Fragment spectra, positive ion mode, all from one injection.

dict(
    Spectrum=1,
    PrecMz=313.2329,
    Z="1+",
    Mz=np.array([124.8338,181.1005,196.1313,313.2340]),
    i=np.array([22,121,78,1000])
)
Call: Composition C16H34NaO4+; not identified further. Another ion of the same compound would help confirm this. RT 2.4 min.

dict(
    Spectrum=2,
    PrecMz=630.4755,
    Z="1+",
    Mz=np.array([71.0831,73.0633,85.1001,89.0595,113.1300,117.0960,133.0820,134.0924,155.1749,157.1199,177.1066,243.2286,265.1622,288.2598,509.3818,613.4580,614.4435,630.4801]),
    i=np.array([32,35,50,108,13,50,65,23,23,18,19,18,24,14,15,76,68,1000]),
    label=["","C4H9O+","C6H13+","C4H9O2+","","","","","","","","C15H31O2+","C12H25O6+","","","","C30H64NO11+ (loss of CH4)","C31H68NO11+ (precursor)"]
)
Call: Ion formula probably C31H68NO11+. Class: Organooxygen compounds. RT 2.4 min.

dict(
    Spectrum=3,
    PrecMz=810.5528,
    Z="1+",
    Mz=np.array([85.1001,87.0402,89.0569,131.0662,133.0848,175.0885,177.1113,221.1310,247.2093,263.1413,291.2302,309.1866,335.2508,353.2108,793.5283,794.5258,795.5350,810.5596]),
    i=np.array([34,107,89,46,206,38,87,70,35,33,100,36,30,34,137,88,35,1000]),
    label=["C6H13+","","","","C6H13O3+","","C8H17O4+","C17H17+","","C19H19O+","C19H31O2+","","","C23H29O3+","C41H77O14+ (loss of NH3)","C40H76NO14+ (loss of CH4)","","C41H80NO14+ (precursor)"]
)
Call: Ion formula probably C41H80NO14+. RT 2.5 min.

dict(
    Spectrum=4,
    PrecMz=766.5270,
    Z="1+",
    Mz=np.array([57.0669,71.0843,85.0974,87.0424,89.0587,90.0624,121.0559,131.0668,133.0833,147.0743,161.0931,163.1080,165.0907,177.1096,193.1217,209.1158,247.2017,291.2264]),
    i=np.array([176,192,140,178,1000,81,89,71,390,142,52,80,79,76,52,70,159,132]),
    label=["","C5H11+","","C4H7O2+","C4H9O2+","","","","","","","","C10H13O2+","","C12H17O2+","C12H17O3+","",""]
)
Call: Likely formula C39H72O13 ([M+NH4]+, ion C39H76NO13+). This scan alone may not settle the call. RT 2.5 min.
Structure candidates for C39H72O13 [M+NH4]+, most likely first: CCCCCCCCCc1ccc(OCCOCCOCCOCCOCCOCCOCCOCCOCCOCCOCCOCCO)cc1 0.29; other 0.71

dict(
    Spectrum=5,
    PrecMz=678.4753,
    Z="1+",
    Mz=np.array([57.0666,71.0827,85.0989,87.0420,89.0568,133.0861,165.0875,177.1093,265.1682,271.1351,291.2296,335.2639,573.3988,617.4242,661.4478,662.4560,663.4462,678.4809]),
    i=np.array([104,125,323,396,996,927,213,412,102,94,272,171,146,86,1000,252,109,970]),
    label=["","","","","","C6H13O3+","","","","","C19H31O2+","","C31H57O9+ (loss of C4H11NO2)","C33H61O10+ (loss of C2H7NO)","C35H65O11+ (loss of NH3)","","","C35H68NO11+ (precursor)"]
)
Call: Ion formula probably C35H68NO11+. RT 2.5 min.
Structure candidates for C35H64O11 [M+NH4]+, most likely first: CCCCCCCCCc1ccc(OCCOCCOCCOCCOCCOCCOCCOCCOCCOCCO)cc1 0.43; other 0.57

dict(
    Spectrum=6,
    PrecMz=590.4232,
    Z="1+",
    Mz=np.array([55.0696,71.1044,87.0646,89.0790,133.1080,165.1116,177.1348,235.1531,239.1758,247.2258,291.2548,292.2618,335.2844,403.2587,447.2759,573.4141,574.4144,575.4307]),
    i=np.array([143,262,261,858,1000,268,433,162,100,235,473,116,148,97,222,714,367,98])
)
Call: Composition C31H60NO9+; not identified further. This scan alone may not settle the call. RT 2.5 min.

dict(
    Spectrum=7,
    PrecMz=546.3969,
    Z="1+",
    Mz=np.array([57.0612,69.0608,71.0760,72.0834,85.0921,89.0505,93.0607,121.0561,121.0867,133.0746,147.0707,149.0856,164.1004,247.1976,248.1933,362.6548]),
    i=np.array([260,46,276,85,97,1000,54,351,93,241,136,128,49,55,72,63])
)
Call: Ion formula probably C29H56NO8+. This scan alone may not settle the call. Much of the strong signal is not assigned to this ion. RT 2.6 min.

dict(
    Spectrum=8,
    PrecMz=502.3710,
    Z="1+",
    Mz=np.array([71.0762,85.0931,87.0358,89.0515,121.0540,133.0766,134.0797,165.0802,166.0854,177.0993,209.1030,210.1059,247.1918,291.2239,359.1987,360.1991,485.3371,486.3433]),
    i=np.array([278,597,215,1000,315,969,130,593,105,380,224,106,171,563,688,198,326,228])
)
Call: Ion formula probably C27H52NO7+. This scan alone may not settle the call. Much of the strong signal is not assigned to this ion. RT 2.6 min.

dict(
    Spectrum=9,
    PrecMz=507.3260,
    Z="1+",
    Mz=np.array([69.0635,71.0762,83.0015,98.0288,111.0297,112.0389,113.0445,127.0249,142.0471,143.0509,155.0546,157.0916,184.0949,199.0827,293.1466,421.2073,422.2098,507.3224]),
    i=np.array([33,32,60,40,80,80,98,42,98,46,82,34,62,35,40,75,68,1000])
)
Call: Ion formula probably C27H48NaO7+. Another ion of the same compound would help confirm this. RT 2.6 min.

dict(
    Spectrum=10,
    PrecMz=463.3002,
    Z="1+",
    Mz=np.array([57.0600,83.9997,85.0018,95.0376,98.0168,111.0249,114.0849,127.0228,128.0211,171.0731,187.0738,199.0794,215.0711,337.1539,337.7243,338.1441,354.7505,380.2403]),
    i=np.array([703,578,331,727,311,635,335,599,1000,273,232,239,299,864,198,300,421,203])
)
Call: Ion formula probably C25H44NaO6+. This scan alone may not settle the call. Much of the strong signal is not assigned to this ion. RT 2.6 min.

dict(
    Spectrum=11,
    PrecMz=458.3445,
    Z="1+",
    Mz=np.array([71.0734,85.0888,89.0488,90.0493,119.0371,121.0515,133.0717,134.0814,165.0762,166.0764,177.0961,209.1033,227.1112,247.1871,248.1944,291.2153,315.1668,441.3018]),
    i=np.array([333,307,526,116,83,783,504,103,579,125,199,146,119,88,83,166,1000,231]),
    label=["","","","","","","","","C6H13O5+","","","","","C13H27O4+","","C15H31O5+ (loss of C10H17NO)","",""]
)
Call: Ion formula probably C25H48NO6+. Another ion of the same compound would help confirm this. RT 2.6 min.

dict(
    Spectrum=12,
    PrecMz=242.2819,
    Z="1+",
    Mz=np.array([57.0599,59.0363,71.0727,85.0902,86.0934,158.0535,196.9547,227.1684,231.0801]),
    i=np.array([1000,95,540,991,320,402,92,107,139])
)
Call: Composition C16H36N+; not identified further. This scan alone may not settle the call. RT 2.6 min.

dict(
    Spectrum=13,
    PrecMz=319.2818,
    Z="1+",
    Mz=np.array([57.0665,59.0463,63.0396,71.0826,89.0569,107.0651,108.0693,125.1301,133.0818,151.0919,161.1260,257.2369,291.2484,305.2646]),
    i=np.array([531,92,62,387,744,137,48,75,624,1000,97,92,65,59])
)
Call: Composition C18H39O4+; not identified further. This scan alone may not settle the call. Much of the strong signal is not assigned to this ion. RT 2.7 min.

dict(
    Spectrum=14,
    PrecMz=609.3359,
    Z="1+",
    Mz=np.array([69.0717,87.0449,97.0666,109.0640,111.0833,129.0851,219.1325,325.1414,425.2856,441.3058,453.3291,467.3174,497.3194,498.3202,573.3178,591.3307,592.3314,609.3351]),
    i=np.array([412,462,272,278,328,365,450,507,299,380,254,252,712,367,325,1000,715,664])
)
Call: Precursor loses 2 H2O to 573.3178. By mass alone: 87.0449 C4H7O2+. RT 2.8 min.

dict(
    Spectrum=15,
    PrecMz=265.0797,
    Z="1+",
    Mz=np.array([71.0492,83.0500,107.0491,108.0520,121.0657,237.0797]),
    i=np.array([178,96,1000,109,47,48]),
    label=["C4H7O+ (loss of C8H6N2O4)","C5H7O+ (loss of C7H6N2O4)","C7H7O+ (loss of C5H6N2O4)","","C8H9O+ (loss of C4H4N2O4)",""]
)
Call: Ion formula probably C12H13N2O5+. This scan alone may not settle the call. RT 2.8 min.
Structure candidates, most likely first: CC1OC(=O)C1NC(=O)c1cccc(NC=O)c1O as [M+H]+ (in silico) 0.05; Streptomyceamide B, CC1OC(=O)c2cccc(NC=O)c2OC(=O)C1N as [M+H]+ 0.05; N-(3-formamido-2-hydroxybenzoyl)-l-threonine, CC(O)C(NC(=O)c1cccc(NC=O)c1O)C(=O)O as [M+H-H2O]+ 0.05; CC1OC(c2cccc(NC=O)c2O)=NC1C(=O)O as [M+H]+ (in silico) 0.04; other 0.81

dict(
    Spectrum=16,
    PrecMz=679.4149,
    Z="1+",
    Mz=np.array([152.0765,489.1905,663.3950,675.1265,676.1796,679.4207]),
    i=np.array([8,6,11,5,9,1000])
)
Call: Composition C39H60NaO8+; not identified further. Another ion of the same compound would help confirm this. RT 2.8 min.

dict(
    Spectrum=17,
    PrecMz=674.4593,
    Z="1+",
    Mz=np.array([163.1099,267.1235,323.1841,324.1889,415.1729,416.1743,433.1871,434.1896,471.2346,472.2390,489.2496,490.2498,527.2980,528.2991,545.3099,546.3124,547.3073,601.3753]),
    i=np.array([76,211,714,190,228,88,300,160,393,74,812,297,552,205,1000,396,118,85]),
    label=["C11H15O+","C14H19O5+","C18H27O5+","","","","C23H29O8+","","","","C27H37O8+ (loss of C12H27N)","","","","C31H45O8+ (loss of C8H19N)","","","C35H53O8+ (loss of C4H11N)"]
)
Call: [M+NH4]+ of C39H60O8, probably CC(C)(C)c1cc(CCC(=O)OCC(CO)(CO)COC(=O)CCc2cc(C(C)(C)C)c(O)c(C(C)(C)C)c2)cc(C(C)(C)C)c1O. Class: Benzene and substituted derivatives. RT 2.8 min.
Structure candidates for C39H60O8 [M+NH4]+, most likely first: CC(C)(C)c1cc(CCC(=O)OCC(CO)(CO)COC(=O)CCc2cc(C(C)(C)C)c(O)c(C(C)(C)C)c2)cc(C(C)(C)C)c1O 0.73; other 0.27

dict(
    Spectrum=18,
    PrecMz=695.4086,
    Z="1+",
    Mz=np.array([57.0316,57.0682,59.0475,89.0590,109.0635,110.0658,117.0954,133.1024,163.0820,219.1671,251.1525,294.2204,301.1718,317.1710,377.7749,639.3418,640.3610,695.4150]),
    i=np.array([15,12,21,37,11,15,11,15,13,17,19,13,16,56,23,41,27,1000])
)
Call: Precursor loses C4H8 to 639.3418. By mass alone: 89.0590 C4H9O2+, 59.0475 C3H7O+, 57.0682 C4H9+. Possible markers: 89.0590 (polyethylene glycol unit). RT 2.8 min.

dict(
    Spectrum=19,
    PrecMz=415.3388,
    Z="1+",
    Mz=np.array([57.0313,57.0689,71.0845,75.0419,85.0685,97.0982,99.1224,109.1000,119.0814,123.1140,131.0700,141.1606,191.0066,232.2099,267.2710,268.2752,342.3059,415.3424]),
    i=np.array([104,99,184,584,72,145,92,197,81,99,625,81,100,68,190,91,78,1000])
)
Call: Composition C24H47O5+; not identified further. This scan alone may not settle the call. RT 2.9 min.

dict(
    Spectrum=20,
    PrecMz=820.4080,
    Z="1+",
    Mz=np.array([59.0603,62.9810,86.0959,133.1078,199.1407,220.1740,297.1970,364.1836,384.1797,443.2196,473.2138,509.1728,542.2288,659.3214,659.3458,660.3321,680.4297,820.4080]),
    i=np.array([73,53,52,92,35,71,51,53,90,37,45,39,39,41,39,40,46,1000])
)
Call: By mass alone: 86.0959 C5H12N+, 59.0603 C2H7N2+. Possible markers: 86.0959 (leucine or isoleucine immonium). RT 2.9 min.

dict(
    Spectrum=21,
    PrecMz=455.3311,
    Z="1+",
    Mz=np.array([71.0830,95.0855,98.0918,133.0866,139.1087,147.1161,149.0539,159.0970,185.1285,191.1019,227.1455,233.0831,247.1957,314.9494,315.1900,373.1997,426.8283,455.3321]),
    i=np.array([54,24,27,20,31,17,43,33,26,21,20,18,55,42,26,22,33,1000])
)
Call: Ion formula probably C24H48NaO6+. This scan alone may not settle the call. RT 2.9 min.

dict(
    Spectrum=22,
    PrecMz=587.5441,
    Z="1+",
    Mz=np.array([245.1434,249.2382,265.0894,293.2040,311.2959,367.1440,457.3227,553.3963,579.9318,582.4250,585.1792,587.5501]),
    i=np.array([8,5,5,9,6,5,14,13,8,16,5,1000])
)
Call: Composition C36H72N2NaO2+; not identified further. Another ion of the same compound would help confirm this. RT 2.9 min.

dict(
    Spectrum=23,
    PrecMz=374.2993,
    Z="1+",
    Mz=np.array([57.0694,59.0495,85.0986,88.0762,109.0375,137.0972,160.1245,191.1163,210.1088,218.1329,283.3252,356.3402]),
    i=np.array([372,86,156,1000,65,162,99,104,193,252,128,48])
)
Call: By mass alone: 137.0972 C9H13O+, 88.0762 C4H10NO+, 59.0495 C3H7O+, 57.0694 C4H9+. RT 2.9 min.

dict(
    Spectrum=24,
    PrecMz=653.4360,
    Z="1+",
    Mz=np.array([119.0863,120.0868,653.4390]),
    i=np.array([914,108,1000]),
    label=["C9H11+","","C40H61O7+ (precursor)"]
)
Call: Ion formula probably C40H61O7+. Another ion of the same compound would help confirm this. RT 3.2 min.

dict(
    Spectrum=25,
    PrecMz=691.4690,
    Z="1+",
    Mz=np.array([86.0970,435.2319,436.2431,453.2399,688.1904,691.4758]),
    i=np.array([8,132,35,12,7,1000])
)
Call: Ion formula probably C40H65O9+. What was isolated is the M+2 isotope of that ion. RT 3.2 min.

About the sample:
Organism or sample type: Antarctic bacteria
MS platform: Agilent QTOF
Treatment: sodium nitroprusside (SNP)
Study: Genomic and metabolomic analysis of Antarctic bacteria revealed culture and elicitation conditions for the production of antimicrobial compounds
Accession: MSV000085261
